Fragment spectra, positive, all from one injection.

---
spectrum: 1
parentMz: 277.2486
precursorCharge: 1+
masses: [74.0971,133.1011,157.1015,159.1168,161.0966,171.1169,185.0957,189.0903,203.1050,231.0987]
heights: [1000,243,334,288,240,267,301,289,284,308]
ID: By mass alone: 74.0971 C4H12N+. Eluted at 4.0 min.

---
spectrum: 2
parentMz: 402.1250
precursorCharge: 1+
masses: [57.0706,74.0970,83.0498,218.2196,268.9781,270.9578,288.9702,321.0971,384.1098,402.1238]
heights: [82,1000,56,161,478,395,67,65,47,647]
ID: By mass alone: 83.0498 C5H7O+, 74.0970 C4H12N+. Eluted at 2.7 min.

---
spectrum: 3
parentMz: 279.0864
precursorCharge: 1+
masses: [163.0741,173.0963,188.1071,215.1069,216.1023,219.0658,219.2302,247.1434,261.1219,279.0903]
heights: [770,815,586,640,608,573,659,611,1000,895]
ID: Precursor loses C2H4O2 to 219.0658. Tentative composition C14H15O6+. Another ion of the same compound would help confirm this. Eluted at 2.6 min.

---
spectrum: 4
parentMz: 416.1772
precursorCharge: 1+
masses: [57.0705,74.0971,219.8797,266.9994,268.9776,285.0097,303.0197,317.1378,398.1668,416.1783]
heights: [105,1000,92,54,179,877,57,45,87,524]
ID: Likely siloxane background ion. A better scan would help confirm this. Eluted at 4.3 min.

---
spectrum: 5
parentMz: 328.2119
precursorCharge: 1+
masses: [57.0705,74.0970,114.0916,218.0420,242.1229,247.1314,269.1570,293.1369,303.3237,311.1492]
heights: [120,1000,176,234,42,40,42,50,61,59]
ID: Tentative composition C17H30NO5+. This spectrum alone may not be enough to confirm it. Eluted at 5.3 min.

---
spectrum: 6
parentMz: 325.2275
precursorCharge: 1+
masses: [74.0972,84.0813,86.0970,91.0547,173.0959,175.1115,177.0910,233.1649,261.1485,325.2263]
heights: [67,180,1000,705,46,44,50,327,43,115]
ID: Fragment formulas: 233.1649 C14H21N2O+, 91.0547 C7H7+, 86.0970 C5H12N+, 84.0813 C5H10N+. [M]+ of C21H29N2O; probably Denatonium, CC[N+](CC)(CC(=O)Nc1c(C)cccc1C)Cc1ccccc1 or a near isomer. Eluted at 5.1 min.
Candidates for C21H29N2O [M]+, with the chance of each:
  Denatonium, CC[N+](CC)(CC(=O)Nc1c(C)cccc1C)Cc1ccccc1 (44%)
  none of these (56%)

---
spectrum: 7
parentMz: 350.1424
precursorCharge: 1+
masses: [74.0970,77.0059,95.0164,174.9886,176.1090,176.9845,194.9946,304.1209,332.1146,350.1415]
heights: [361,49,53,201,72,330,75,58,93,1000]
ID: By mass alone: 74.0970 C4H12N+. Eluted at 2.8 min.

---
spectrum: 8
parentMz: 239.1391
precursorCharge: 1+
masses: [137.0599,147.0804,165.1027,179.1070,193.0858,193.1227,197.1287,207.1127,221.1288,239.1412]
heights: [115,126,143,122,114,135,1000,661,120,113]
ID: Precursor loses H2O to 221.1288, CH4O to 207.1127, C2H2O to 197.1287. Ion C12H19N2O3+, likely [M+H]+ of C12H18N2O3; structure open. Eluted at 3.7 min.

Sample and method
Source given for the study: environmental samples
Instrument: Q Exactive
Sample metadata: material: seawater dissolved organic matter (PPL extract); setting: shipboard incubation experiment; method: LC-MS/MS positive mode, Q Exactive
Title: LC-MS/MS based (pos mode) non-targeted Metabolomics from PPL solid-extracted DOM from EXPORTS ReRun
